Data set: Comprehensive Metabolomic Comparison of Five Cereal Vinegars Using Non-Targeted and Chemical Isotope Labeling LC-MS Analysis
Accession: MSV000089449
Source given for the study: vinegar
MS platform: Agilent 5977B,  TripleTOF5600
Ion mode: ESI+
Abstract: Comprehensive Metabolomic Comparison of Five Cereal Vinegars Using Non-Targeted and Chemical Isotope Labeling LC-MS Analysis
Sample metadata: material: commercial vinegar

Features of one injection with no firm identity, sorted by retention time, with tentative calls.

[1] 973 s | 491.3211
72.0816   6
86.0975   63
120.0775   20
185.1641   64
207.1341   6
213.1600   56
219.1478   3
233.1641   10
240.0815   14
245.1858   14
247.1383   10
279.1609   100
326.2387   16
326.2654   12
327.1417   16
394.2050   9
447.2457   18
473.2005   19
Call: Tentative composition C26H43N4O5+. Confidence 0.68.

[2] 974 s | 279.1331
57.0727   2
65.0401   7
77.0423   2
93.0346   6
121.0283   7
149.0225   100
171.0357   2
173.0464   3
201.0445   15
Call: Tentative composition C14H19N2O4+. Confidence 0.61.

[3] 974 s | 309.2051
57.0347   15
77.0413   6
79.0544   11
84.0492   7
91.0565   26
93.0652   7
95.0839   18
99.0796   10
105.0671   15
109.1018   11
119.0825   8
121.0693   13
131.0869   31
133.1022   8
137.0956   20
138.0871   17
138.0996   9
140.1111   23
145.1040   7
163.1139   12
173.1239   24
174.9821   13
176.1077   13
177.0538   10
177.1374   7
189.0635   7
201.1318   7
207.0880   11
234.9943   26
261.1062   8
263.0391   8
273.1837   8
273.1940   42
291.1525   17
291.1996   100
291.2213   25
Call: Tentative composition C18H29O4+. Much of the strong signal is not assigned to this ion.

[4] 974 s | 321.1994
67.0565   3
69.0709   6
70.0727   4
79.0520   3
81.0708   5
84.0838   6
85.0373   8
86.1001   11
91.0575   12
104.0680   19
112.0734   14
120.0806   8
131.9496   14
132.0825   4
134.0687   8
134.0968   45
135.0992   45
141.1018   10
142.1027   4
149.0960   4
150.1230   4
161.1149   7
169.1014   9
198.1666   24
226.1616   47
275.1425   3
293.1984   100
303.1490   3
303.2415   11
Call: Tentative composition C17H26N3O3+. What was isolated is the M+1 isotope of that ion.

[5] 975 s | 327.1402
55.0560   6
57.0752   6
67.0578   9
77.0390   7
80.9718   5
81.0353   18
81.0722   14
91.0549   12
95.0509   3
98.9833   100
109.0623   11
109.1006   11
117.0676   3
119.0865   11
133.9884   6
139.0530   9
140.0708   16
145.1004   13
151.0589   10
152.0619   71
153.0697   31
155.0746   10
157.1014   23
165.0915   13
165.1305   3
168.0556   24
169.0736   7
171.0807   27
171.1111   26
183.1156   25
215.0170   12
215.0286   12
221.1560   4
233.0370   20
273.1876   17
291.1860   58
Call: By mass alone: 157.1014 C12H13+, 119.0865 C9H11+, 109.1006 C8H13+, 91.0549 C7H7+, 77.0390 C6H5+. Formula: undetermined. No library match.

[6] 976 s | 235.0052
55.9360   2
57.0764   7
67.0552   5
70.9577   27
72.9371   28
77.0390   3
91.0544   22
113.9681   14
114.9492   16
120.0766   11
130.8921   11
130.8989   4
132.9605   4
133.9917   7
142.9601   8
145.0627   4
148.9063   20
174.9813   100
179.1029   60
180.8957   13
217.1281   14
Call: Formula: undetermined. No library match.

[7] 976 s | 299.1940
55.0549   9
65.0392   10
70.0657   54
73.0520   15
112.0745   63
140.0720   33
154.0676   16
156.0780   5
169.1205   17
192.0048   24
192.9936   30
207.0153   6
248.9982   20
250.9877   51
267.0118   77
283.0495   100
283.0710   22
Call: By mass alone: 70.0657 C4H8N+, 65.0392 C5H5+, 55.0549 C4H7+. Possible markers: 70.0657 (proline immonium). Formula: undetermined. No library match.

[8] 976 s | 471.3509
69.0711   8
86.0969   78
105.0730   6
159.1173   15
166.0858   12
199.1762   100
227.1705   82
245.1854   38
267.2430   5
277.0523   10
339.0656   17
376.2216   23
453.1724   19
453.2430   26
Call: By mass alone: 159.1173 C12H15+, 86.0969 C5H12N+. Possible markers: 86.0969 (leucine or isoleucine immonium). Formula: undetermined. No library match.

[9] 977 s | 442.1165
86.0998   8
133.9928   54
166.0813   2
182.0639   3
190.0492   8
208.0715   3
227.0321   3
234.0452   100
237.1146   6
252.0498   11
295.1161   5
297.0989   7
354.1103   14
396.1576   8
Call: Formula: undetermined. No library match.

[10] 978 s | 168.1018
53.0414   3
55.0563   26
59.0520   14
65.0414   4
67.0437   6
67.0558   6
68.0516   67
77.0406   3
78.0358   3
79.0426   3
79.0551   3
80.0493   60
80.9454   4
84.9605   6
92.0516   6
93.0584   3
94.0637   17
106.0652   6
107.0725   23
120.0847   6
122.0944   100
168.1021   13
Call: Tentative composition C9H14NO2+. Another ion of the same compound would help confirm this.

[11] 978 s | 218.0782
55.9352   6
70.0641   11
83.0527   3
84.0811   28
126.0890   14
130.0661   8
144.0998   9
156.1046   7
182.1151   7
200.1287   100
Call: Ion formula C10H13NNaO3+; adduct and structure open. Another ion of the same compound would help confirm this. Much of the strong signal is not assigned to this ion.

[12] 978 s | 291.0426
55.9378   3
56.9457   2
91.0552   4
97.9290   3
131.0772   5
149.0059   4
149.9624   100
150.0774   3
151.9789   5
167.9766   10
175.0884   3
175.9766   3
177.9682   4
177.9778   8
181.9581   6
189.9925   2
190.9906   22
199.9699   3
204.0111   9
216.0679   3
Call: Likely inorganic or metal-containing ion. Confidence 0.80.

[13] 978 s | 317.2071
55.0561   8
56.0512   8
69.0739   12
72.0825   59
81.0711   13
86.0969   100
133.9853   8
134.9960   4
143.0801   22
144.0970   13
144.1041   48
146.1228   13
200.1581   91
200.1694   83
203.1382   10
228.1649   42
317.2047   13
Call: Ion formula C15H29N2O5+; adduct and structure open. A better scan would help confirm this. Much of the strong signal is not assigned to this ion.

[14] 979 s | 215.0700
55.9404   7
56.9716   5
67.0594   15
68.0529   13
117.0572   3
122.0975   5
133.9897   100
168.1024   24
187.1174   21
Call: Tentative composition C13H11O3+. Another ion of the same compound would help confirm this. Much of the strong signal is not assigned to this ion.

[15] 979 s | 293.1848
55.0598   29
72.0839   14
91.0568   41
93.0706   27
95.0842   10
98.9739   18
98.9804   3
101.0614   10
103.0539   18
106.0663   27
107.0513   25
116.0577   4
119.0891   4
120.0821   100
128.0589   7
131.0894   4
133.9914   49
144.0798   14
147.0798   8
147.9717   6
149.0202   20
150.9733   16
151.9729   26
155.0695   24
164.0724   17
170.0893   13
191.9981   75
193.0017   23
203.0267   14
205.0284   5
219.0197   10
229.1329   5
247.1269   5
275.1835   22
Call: Likely formula C16H24N2O3 ([M+H]+, ion C16H25N2O3+). Much of the strong signal is not assigned to this ion.

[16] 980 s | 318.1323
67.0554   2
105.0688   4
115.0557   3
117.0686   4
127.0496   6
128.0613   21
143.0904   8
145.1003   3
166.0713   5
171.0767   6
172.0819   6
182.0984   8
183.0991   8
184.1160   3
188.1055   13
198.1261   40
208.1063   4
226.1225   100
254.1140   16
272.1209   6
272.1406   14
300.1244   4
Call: Likely formula C17H19NO5 ([M+H]+, ion C17H20NO5+). Confidence 0.84.
